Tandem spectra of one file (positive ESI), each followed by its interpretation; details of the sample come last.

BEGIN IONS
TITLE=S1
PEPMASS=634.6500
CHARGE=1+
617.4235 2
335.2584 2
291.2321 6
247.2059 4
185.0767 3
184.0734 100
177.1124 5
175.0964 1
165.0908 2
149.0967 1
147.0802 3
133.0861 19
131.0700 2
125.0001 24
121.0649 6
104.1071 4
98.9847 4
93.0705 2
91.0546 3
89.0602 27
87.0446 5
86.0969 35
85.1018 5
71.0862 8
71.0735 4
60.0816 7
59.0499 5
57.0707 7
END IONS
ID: Small ions: 89.0602 C4H9O2+, 87.0446 C4H7O2+, 86.0969 C5H12N+, 85.1018 C6H13+, 71.0862 C5H11+, 60.0816 C3H10N+, 57.0707 C4H9+. tR 439 s.

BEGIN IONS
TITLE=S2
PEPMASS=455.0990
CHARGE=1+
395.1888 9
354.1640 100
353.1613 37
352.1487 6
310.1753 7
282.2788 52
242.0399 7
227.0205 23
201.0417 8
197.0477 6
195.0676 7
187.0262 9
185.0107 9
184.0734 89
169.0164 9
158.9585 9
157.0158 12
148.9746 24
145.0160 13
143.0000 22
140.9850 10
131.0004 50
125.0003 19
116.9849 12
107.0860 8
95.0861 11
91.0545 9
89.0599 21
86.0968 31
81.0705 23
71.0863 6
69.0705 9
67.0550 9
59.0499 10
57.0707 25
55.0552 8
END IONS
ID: Small ions: 107.0860 C8H11+, 95.0861 C7H11+, 91.0545 C7H7+, 89.0599 C4H9O2+, 86.0968 C5H12N+, 81.0705 C6H9+, 71.0863 C5H11+, 69.0705 C5H9+, 67.0550 C5H7+, 59.0499 C3H7O+, 57.0707 C4H9+, 55.0552 C4H7+. tR 439 s.

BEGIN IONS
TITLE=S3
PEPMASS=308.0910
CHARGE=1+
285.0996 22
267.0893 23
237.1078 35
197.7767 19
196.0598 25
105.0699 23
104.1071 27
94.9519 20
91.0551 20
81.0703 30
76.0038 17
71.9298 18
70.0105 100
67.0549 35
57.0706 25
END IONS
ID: Small ions: 104.1071 C5H14NO+, 91.0551 C7H7+, 81.0703 C6H9+, 67.0549 C5H7+, 57.0706 C4H9+. tR 439 s.

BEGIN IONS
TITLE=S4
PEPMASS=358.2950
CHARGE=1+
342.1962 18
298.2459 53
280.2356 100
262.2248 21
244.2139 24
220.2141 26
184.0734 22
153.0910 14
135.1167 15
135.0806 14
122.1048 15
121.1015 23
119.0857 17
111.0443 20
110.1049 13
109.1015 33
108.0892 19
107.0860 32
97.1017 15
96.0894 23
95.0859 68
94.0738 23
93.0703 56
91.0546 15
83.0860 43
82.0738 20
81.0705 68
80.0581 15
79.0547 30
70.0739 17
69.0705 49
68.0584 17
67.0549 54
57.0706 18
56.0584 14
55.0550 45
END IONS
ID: Ion formula probably C20H40NO4+. tR 439 s.
Peaks: 153.0910: C9H13O2+; 135.1167: C10H15+; 135.0806: C9H11O+; 121.1015: C9H13+; 119.0857: C9H11+; 111.0443: C6H7O2+; 109.1015: C8H13+; 107.0860: C8H11+; 97.1017: C7H13+; 95.0859: C7H11+; 93.0703: C7H9+; 91.0546: C7H7+; 83.0860: C6H11+; 81.0705: C6H9+; 79.0547: C6H7+; 69.0705: C5H9+; 67.0549: C5H7+; 57.0706: C4H9+; 55.0550: C4H7+

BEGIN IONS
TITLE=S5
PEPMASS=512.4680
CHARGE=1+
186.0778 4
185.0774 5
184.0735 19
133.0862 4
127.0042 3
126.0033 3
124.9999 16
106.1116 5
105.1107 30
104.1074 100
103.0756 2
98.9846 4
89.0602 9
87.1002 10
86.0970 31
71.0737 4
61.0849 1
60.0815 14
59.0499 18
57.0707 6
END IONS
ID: Small ions: 104.1074 C5H14NO+, 89.0602 C4H9O2+, 86.0970 C5H12N+, 60.0815 C3H10N+, 59.0499 C3H7O+, 57.0707 C4H9+. tR 440 s.

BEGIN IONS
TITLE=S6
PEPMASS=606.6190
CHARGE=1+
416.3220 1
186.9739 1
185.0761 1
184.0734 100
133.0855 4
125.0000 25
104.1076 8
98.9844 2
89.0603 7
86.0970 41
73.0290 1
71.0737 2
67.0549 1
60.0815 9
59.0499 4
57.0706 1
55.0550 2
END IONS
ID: Small ions: 104.1076 C5H14NO+, 89.0603 C4H9O2+, 86.0970 C5H12N+, 60.0815 C3H10N+. tR 440 s.

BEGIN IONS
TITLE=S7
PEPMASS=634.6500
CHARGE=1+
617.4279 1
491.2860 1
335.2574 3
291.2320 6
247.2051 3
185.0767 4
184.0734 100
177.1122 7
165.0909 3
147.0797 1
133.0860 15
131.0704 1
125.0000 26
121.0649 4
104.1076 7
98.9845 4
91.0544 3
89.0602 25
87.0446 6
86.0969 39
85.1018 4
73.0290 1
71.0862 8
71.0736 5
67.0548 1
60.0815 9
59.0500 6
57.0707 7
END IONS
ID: Small ions: 104.1076 C5H14NO+, 89.0602 C4H9O2+, 87.0446 C4H7O2+, 86.0969 C5H12N+, 71.0862 C5H11+, 60.0815 C3H10N+, 59.0500 C3H7O+, 57.0707 C4H9+. tR 440 s.

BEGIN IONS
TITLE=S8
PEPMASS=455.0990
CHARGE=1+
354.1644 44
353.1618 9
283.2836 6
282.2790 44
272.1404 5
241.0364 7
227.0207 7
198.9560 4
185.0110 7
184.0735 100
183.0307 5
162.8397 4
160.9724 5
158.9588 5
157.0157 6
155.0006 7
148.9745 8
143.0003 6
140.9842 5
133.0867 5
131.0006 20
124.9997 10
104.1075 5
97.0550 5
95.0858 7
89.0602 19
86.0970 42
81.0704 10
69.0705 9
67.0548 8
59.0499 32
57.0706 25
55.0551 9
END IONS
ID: Small ions: 95.0858 C7H11+, 89.0602 C4H9O2+, 86.0970 C5H12N+, 81.0704 C6H9+, 69.0705 C5H9+, 67.0548 C5H7+, 59.0499 C3H7O+, 57.0706 C4H9+, 55.0551 C4H7+. tR 440 s.

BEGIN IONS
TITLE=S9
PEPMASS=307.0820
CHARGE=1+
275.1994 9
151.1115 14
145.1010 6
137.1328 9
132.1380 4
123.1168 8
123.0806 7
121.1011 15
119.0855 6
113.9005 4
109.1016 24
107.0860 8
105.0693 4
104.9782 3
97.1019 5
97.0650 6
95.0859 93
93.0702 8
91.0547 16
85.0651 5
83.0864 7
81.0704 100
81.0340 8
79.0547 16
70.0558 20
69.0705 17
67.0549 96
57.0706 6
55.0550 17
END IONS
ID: Ion formula probably C16H11N4O3+. This spectrum alone may not be enough to confirm it. tR 440 s.

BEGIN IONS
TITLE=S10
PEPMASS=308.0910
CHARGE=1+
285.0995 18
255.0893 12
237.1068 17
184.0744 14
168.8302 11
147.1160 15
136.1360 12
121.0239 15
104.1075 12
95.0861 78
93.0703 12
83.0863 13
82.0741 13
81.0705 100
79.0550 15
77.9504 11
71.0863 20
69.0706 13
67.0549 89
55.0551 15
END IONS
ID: Formula candidates: C18H14NO4+ (score 0.67, explains 68%); C10H18N3O6S+ (score 0.14, explains 76%). Assuming C18H14NO4+: fragment formulas: 79.0550 C6H7+, 67.0549 C5H7+, 55.0551 C4H7+. tR 440 s.

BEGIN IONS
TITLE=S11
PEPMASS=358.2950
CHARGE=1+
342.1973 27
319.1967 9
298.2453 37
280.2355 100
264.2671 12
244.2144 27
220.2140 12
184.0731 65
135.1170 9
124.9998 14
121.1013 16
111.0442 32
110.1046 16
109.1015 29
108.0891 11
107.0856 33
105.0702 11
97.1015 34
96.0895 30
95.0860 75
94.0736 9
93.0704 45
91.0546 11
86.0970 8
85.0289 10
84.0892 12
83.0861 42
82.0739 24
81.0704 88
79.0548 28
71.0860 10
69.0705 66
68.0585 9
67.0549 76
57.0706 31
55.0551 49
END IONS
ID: Small ions: 135.1170 C10H15+, 121.1013 C9H13+, 109.1015 C8H13+, 107.0856 C8H11+, 105.0702 C8H9+, 97.1015 C7H13+, 95.0860 C7H11+, 93.0704 C7H9+, 91.0546 C7H7+, 86.0970 C5H12N+, 85.0289 C4H5O2+, 83.0861 C6H11+, 81.0704 C6H9+, 79.0548 C6H7+, 71.0860 C5H11+, 69.0705 C5H9+, 67.0549 C5H7+, 57.0706 C4H9+, 55.0551 C4H7+. tR 441 s.

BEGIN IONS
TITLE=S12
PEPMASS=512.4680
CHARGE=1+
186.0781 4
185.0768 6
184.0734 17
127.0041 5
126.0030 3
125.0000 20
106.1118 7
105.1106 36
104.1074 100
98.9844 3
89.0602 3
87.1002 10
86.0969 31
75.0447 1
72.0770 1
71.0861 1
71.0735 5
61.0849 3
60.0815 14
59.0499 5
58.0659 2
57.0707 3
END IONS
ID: Small ions: 104.1074 C5H14NO+, 86.0969 C5H12N+, 60.0815 C3H10N+, 59.0499 C3H7O+. tR 441 s.

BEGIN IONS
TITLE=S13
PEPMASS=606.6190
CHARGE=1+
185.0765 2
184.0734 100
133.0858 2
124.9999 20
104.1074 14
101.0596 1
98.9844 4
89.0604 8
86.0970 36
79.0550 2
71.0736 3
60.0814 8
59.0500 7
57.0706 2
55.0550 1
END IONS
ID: Small ions: 104.1074 C5H14NO+, 89.0604 C4H9O2+, 86.0970 C5H12N+, 60.0814 C3H10N+, 59.0500 C3H7O+. tR 441 s.

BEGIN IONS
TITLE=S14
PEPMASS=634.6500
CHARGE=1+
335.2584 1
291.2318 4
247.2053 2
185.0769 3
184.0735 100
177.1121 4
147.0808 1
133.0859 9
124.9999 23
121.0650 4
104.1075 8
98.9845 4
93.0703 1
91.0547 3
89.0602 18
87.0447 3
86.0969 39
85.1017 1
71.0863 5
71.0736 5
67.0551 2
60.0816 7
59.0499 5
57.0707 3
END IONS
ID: Small ions: 104.1075 C5H14NO+, 89.0602 C4H9O2+, 86.0969 C5H12N+, 71.0863 C5H11+, 60.0816 C3H10N+. tR 441 s.

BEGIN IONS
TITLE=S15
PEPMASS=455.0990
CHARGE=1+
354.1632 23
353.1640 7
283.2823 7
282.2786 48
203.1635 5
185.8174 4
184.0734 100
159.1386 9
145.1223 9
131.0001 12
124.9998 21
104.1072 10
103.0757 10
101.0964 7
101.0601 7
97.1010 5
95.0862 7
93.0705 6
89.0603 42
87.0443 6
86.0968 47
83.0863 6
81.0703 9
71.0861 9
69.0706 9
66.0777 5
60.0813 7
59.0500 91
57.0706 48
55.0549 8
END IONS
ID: Small ions: 104.1072 C5H14NO+, 95.0862 C7H11+, 93.0705 C7H9+, 89.0603 C4H9O2+, 87.0443 C4H7O2+, 86.0968 C5H12N+, 83.0863 C6H11+, 81.0703 C6H9+, 71.0861 C5H11+, 69.0706 C5H9+, 60.0813 C3H10N+, 59.0500 C3H7O+, 57.0706 C4H9+, 55.0549 C4H7+. tR 441 s.

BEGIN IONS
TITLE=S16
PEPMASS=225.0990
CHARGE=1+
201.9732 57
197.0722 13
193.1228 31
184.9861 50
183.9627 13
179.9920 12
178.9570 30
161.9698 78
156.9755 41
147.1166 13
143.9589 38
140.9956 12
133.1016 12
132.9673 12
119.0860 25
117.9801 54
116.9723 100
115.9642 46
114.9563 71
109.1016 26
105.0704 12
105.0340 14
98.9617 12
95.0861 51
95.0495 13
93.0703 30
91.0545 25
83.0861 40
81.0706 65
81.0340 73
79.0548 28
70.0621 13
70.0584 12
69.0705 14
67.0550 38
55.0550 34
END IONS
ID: Likely inorganic or metal-containing ion. A better scan would help confirm this. tR 441 s.

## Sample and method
Organism: Papio
Mass spectrometer: Q Exactive
Preparation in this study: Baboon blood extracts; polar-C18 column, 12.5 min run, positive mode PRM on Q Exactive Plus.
Material: blood
Method: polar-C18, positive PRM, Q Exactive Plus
Data set: Massive UTEP BB Pos PRM 04192019
Repository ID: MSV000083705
